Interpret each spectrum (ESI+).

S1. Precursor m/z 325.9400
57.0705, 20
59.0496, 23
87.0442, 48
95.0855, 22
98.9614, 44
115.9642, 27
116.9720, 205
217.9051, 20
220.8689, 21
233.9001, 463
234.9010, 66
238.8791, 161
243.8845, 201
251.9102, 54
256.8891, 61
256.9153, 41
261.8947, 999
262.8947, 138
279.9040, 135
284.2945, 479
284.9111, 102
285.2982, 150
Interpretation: Reads as inorganic or metal-containing ion. Observed at 5.8 min.

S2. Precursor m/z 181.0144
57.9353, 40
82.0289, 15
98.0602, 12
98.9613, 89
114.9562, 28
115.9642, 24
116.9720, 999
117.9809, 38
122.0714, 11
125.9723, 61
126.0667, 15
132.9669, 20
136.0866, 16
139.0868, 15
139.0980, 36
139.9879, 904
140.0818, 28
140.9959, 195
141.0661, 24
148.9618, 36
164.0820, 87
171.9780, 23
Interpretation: Reads as inorganic or metal-containing ion. Observed at 5.8 min.

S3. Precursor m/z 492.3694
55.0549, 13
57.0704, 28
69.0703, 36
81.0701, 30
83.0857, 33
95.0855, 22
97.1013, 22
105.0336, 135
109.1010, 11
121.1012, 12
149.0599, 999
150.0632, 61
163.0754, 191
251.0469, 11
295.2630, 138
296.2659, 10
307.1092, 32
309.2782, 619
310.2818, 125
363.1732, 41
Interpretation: [M+NH4]+ of C29H46O5; probably 2-[2-[(Z)-octadec-9-enoyl]oxyethoxy]ethyl benzoate, CCCCCCCCC=CCCCCCCCC(=O)OCCOCCOC(=O)c1ccccc1 or a near isomer. Observed at 5.9 min.
Possible structures for C29H46O5 [M+NH4]+ (probability): 0.72 2-[2-[(Z)-octadec-9-enoyl]oxyethoxy]ethyl benzoate, CCCCCCCCC=CCCCCCCCC(=O)OCCOCCOC(=O)c1ccccc1; 0.28 other

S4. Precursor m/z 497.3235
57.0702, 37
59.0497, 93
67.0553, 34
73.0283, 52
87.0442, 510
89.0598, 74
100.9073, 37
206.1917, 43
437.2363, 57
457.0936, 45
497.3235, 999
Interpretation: [M+Na]+ of C29H46O5; a weak lead is 2-[2-[(Z)-octadec-9-enoyl]oxyethoxy]ethyl benzoate, CCCCCCCCC=CCCCCCCCC(=O)OCCOCCOC(=O)c1ccccc1 or something close to it. Class: Benzene and substituted derivatives. Another ion of the same compound would help confirm this. Observed at 5.9 min.

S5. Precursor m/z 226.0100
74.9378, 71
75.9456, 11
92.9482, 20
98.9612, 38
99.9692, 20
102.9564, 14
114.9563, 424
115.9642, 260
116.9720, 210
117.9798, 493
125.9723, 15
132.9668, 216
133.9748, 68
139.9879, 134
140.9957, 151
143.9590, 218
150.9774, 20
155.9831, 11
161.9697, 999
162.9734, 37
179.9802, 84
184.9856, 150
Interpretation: Reads as inorganic or metal-containing ion. Observed at 5.9 min.

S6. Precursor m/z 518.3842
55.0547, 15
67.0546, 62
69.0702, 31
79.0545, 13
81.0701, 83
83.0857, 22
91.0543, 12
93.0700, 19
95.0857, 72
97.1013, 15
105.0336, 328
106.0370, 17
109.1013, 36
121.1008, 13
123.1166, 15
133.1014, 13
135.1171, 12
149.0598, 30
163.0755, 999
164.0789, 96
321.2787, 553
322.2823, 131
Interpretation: Ion formula probably C31H52NO5+. Observed at 5.9 min.

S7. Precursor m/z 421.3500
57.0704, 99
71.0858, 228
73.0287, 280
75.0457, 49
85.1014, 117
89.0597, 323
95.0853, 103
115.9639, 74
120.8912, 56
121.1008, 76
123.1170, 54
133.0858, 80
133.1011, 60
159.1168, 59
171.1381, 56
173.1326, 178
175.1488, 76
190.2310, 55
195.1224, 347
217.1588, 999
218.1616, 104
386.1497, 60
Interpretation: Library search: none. Ranked ion formulas (unconfirmed): C23H49O6+ (score 0.16, explains 82%). Small ions: 173.1326 C13H17+, 89.0597 C4H9O2+, 85.1014 C6H13+, 73.0287 C3H5O2+, 71.0858 C5H11+. Commonly read as 89.0597 (polyethylene glycol unit), though other structures fit. Observed at 5.9 min.

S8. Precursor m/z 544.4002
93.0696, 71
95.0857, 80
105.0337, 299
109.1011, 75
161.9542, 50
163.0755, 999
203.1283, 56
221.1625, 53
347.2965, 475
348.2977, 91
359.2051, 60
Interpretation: Ion C33H54NO5+, likely [M+NH4]+ of C33H50O5; structure open. Observed at 5.9 min.

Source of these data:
Source: Homo sapiens
Instrument: Q Exactive
Run details: extract: ethanol-water (9:1); method: C18 reverse phase, positive ESI, Q Exactive; time: day 14; material: feces
Accession: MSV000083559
